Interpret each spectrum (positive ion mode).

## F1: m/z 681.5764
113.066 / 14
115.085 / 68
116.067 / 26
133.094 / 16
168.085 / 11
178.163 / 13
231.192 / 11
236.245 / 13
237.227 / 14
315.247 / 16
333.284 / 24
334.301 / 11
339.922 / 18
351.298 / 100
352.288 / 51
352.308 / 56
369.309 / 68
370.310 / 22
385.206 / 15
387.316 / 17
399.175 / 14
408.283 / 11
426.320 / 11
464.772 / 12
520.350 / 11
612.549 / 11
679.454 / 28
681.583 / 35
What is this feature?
The ion is C40H77N2O6+. It comes off at 9.4 min.

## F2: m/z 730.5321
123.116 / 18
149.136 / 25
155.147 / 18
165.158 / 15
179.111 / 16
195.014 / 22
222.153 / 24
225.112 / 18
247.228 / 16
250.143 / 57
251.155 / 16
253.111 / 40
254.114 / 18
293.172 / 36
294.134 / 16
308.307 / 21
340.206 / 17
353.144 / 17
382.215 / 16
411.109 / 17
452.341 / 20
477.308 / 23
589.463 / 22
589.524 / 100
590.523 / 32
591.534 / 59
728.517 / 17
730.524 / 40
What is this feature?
Ion formula probably C40H77NO8P+. This scan alone may not settle the call. It comes off at 9.4 min.

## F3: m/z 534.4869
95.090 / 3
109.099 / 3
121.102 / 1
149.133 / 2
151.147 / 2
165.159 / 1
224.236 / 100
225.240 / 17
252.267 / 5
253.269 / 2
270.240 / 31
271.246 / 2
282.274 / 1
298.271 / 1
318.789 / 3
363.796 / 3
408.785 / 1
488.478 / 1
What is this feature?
Candidate ion formulas, none certain: C34H64NO3+ (58% of fragment height). If right, neutral C34H63NO3, [M+H]+. Under C34H64NO3+: fragments: 270.240 C16H32NO2+, 252.267 C17H34N+, 224.236 C15H30N+. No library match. It comes off at 9.5 min.

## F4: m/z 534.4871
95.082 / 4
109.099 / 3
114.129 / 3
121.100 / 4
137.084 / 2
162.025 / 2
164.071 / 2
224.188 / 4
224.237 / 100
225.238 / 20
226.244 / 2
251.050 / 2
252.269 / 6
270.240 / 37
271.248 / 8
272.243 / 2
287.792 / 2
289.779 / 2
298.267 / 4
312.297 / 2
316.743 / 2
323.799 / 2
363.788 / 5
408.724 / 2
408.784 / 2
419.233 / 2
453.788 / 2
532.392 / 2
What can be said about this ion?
Candidate ion formulas, none certain: C34H64NO3+ (52% of fragment height). If right, neutral C34H63NO3, [M+H]+. Under C34H64NO3+: peaks explained: 270.240 C16H32NO2+, 252.269 C17H34N+, 224.237 C15H30N+. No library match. It comes off at 9.5 min.

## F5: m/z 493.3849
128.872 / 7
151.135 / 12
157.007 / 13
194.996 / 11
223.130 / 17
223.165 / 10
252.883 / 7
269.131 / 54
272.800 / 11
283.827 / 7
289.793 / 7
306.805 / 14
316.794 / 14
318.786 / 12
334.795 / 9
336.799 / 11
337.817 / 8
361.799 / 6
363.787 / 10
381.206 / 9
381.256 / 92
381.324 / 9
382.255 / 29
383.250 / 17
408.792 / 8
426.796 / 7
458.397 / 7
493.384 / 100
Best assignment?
Ion formula probably C28H54NaO5+. This scan alone may not settle the call. Much of the strong signal is not assigned to this ion. It comes off at 9.6 min.

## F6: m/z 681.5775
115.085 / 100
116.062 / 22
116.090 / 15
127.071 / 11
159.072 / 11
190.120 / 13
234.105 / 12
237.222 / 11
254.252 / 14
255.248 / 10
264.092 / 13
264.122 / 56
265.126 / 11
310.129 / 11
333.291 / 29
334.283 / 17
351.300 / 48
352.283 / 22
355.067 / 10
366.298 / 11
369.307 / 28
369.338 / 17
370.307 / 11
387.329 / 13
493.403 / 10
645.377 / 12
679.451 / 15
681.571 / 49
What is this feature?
Ion C40H77N2O6+, likely [M+H]+ of C40H76N2O6; structure open. It comes off at 9.6 min.

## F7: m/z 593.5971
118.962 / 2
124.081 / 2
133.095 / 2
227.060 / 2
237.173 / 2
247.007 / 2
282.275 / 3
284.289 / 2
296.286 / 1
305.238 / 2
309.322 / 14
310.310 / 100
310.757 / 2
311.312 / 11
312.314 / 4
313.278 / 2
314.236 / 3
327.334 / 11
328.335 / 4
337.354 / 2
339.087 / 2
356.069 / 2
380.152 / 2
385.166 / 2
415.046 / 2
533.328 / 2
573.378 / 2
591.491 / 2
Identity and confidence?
[M+H]+ of C38H76N2O2; probably CCCCCCCCCCCCCCCCCC(=O)NCCNC(=O)CCCCCCCCCCCCCCCCC or a near isomer. Estimated probability 0.73. It comes off at 9.6 min.
Chance of each structure for C38H76N2O2 [M+H]+: CCCCCCCCCCCCCCCCCC(=O)NCCNC(=O)CCCCCCCCCCCCCCCCC 73% | something else 27%
Peaks: 310.310 C20H40NO+ | 327.334 C20H43N2O+

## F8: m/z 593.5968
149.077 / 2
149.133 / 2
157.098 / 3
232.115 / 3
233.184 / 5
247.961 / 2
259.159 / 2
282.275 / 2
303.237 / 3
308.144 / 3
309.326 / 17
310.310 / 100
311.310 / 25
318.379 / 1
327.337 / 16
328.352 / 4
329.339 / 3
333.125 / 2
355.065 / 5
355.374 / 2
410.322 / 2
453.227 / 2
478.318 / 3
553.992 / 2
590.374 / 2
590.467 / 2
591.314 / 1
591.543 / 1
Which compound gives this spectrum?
Candidate ion formulas, none certain: C38H77N2O2+ (50% of fragment height). If right, neutral C38H76N2O2, [M+H]+. Under C38H77N2O2+: fragments: 327.337 C20H43N2O+, 310.310 C20H40NO+, 309.326 C20H41N2+. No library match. It comes off at 9.6 min.

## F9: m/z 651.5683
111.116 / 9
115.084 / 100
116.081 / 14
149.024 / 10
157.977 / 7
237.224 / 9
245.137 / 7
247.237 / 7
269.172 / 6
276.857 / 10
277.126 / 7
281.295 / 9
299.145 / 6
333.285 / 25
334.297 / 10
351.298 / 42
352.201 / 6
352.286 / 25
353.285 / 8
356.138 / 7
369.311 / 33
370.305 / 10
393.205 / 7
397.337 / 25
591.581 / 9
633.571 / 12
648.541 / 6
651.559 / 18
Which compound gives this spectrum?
Low-mass fragments fit 116.081 C4H10N3O+, 111.116 C8H15+. Formula: undetermined. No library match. It comes off at 9.7 min.

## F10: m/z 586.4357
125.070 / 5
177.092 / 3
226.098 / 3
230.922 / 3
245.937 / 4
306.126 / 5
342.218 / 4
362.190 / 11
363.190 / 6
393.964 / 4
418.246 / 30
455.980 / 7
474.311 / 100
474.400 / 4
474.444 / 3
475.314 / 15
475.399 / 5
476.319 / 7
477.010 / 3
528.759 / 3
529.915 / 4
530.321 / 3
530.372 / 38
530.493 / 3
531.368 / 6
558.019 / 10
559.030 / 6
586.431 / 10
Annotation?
Ion C36H61NO3P+, likely [M+H]+ of C36H60NO3P; structure open. Class: Benzene and substituted derivatives. This scan alone may not settle the call. Estimated probability 0.77. It comes off at 9.8 min.
Chance of each structure for C36H60NO3P [M+H]+: CCCCN(CCCC)P(=O)(Oc1ccc(C(C)(C)C)cc1C(C)(C)C)Oc1ccc(C(C)(C)C)cc1C(C)(C)C (in silico) 9% | CC(C)(C)c1cc(C(C)(C)C)c(OP(N)(=O)Oc2c(C(C)(C)C)cc(C(C)(C)C)cc2C(C)(C)C)c(C(C)(C)C)c1 (in silico) 3% | something else 88%
Peaks: 342.218 C18H33NO3P+ | 362.190 C20H29NO3P+ | 418.246 C24H37NO3P+ (loss of C12H24) | 474.311 C28H45NO3P+ (loss of C8H16) | 530.372 C32H53NO3P+ (loss of C4H8) | 586.431 C36H61NO3P+ precursor

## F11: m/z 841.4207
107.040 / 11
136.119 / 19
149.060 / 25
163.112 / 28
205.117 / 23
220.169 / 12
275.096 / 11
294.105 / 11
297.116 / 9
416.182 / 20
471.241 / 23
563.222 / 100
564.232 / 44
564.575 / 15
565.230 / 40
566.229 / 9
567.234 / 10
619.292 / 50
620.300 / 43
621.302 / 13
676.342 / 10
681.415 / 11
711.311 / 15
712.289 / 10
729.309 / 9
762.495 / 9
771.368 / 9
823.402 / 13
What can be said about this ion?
[M+H]+ of C49H60O12; best candidate, uncertain: CC(C)(C)c1cc(CCC(=O)OCC(COC(=O)CCc2ccc(O)cc2)(COC(=O)CCc2ccc(O)cc2)COC(=O)CCc2ccc(O)cc2)cc(C(C)(C)C)c1O. This scan alone may not settle the call. Estimated probability 0.56. It comes off at 9.8 min.
Chance of each structure for C49H60O12 [M+H]+: CC(C)(C)c1cc(CCC(=O)OCC(COC(=O)CCc2ccc(O)cc2)(COC(=O)CCc2ccc(O)cc2)COC(=O)CCc2ccc(O)cc2)cc(C(C)(C)C)c1O 56% | something else 44%
Peaks: 149.060 C9H9O2+ | 163.112 C11H15O+ | 275.096 C8H19O10+ | 297.116 C11H21O9+ | 471.241 C20H39O12+ | 563.222 C32H35O9+ | 565.230 C28H37O12+ | 619.292 C36H43O9+ | 681.415 C44H57O6+ (loss of C5H4O6) | 711.311 C42H47O10+ (loss of C7H14O2) | 771.368 C45H55O11+ (loss of C4H6O) | 823.402 C49H59O11+ (loss of H2O)

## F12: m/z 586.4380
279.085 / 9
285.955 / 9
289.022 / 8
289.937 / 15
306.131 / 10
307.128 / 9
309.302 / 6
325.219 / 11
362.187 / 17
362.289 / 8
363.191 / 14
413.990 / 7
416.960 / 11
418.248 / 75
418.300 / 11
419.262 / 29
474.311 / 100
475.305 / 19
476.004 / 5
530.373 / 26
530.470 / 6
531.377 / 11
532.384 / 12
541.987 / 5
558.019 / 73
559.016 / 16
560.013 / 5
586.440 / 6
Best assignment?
Ion C36H61NO3P+, likely [M+H]+ of C36H60NO3P; structure open. Class: Benzene and substituted derivatives. This scan alone may not settle the call. Estimated probability 0.77. It comes off at 9.8 min.
Chance of each structure for C36H60NO3P [M+H]+: CCCCN(CCCC)P(=O)(Oc1ccc(C(C)(C)C)cc1C(C)(C)C)Oc1ccc(C(C)(C)C)cc1C(C)(C)C (in silico) 9% | CC(C)(C)c1cc(C(C)(C)C)c(OP(N)(=O)Oc2c(C(C)(C)C)cc(C(C)(C)C)cc2C(C)(C)C)c(C(C)(C)C)c1 (in silico) 3% | something else 88%
Peaks: 362.187 C20H29NO3P+ | 418.248 C24H37NO3P+ (loss of C12H24) | 474.311 C28H45NO3P+ (loss of C8H16) | 530.373 C32H53NO3P+ (loss of C4H8) | 586.440 C36H61NO3P+ precursor

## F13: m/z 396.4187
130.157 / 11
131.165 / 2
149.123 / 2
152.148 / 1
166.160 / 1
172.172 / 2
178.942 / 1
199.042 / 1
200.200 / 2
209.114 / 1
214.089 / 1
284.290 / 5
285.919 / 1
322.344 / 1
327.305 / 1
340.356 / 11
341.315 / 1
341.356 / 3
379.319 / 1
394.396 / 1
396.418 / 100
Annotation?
Ion formula probably C26H54NO+. The call may need more than this one scan. It comes off at 9.8 min.

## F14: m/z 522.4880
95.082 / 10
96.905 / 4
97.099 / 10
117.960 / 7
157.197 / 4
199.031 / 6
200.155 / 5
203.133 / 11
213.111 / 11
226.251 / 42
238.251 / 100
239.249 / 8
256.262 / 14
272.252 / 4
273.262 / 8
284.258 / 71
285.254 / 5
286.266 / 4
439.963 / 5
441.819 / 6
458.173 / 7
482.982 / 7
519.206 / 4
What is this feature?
Candidate ion formulas, none certain: C33H64NO3+ (46% of fragment height). If right, neutral C33H63NO3, [M+H]+. Under C33H64NO3+: fragments: 284.258 C17H34NO2+, 256.262 C16H34NO+, 238.251 C16H32N+, 226.251 C15H32N+. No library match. It comes off at 9.8 min.

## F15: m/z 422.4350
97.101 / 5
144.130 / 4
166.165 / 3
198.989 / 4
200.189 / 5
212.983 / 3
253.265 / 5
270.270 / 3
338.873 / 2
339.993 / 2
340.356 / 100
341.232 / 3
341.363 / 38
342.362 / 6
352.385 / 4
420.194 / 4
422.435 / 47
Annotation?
[M+H]+ of C28H55NO; probably N-cyclohexyldocosanamide, CCCCCCCCCCCCCCCCCCCCCC(=O)NC1CCCCC1 or a near isomer. Estimated probability 0.72. It comes off at 9.9 min.
Chance of each structure for C28H55NO [M+H]+: N-cyclohexyldocosanamide, CCCCCCCCCCCCCCCCCCCCCC(=O)NC1CCCCC1 72% | something else 28%
Peaks: 97.101 C7H13+ | 340.356 C22H46NO+ (loss of C6H10) | 422.435 C28H56NO+ precursor

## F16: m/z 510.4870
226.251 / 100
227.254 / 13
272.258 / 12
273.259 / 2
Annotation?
[M+H]+ of C32H63NO3; probably 2-(hexadecanoylamino)hexadecanoic acid, CCCCCCCCCCCCCCCC(=O)NC(CCCCCCCCCCCCCC)C(=O)O or a near isomer. Estimated probability 0.79. It comes off at 9.9 min.
Chance of each structure for C32H63NO3 [M+H]+: 2-(hexadecanoylamino)hexadecanoic acid, CCCCCCCCCCCCCCCC(=O)NC(CCCCCCCCCCCCCC)C(=O)O 79% | something else 21%
Peaks: 226.251 C15H32N+ | 272.258 C16H34NO2+

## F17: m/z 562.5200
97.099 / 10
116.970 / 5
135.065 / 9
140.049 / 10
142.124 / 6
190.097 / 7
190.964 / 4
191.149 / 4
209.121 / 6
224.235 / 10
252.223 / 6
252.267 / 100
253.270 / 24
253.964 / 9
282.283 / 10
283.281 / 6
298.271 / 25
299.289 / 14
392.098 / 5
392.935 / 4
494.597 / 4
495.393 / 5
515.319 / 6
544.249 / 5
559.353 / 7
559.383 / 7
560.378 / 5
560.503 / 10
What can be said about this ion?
Ion C36H68NO3+, likely [M+H]+ of C36H67NO3; structure open. Estimated probability 0.74. It comes off at 10.0 min.
Chance of each structure for C36H67NO3 [M+H]+: 2-[[(Z)-octadec-9-enoyl]amino]octadec-9-enoic acid, CCCCCCCCC=CCCCCCCCC(=O)NC(CCCCCCC=CCCCCCCCC)C(=O)O 38% | something else 62%
Peaks: 224.235 C15H30N+ | 252.267 C17H34N+ | 298.271 C18H36NO2+

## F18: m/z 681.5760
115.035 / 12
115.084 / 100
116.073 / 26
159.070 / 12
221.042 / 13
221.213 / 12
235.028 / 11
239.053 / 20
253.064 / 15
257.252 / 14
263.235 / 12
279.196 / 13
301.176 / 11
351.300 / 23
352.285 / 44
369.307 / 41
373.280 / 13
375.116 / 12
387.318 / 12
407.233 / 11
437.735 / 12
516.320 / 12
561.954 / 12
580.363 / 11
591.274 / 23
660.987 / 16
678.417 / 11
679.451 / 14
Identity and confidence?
Ion formula probably C40H77N2O6+. It comes off at 10.1 min.

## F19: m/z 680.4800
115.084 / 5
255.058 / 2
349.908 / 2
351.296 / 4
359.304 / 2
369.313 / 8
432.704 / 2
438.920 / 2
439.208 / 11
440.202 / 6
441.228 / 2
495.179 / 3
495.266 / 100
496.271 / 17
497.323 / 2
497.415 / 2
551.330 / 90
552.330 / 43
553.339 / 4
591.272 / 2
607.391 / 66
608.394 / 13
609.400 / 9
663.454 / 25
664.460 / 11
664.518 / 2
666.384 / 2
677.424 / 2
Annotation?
[M+NH4]+ of C42H63O4P, probably Tris(2,4-di-tert-butylphenyl)phosphate, CC(C)(C)c1ccc(OP(=O)(Oc2ccc(C(C)(C)C)cc2C(C)(C)C)Oc2ccc(C(C)(C)C)cc2C(C)(C)C)c(C(C)(C)C)c1. Class: Organic phosphoric acids and derivatives. Estimated probability 0.79. It comes off at 10.4 min.
Chance of each structure for C42H63O4P [M+NH4]+: Tris(2,4-di-tert-butylphenyl)phosphate, CC(C)(C)c1ccc(OP(=O)(Oc2ccc(C(C)(C)C)cc2C(C)(C)C)Oc2ccc(C(C)(C)C)cc2C(C)(C)C)c(C(C)(C)C)c1 79% | something else 21%
Peaks: 369.313 C26H41O+ | 495.266 C30H40O4P+ (loss of C12H27N) | 551.330 C34H48O4P+ (loss of C8H19N) | 607.391 C38H56O4P+ (loss of C4H11N) | 663.454 C42H64O4P+ (loss of NH3)

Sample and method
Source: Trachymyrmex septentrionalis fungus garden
MS platform: maXis
Preparation in this study: Fungus garden extracted with DCM:MeOH 2:1; UPLC on Kinetex 1.7 um C18 column (50x2.1 mm) with maXis Q-TOF (Bruker) ESI MS/MS.
Run details: extract: DCM:MeOH 2:1; method: C18 UHPLC, maXis Q-TOF ESI; material: fungus garden
Dataset: 20180213 NSF FGA metadata MassIVE
MassIVE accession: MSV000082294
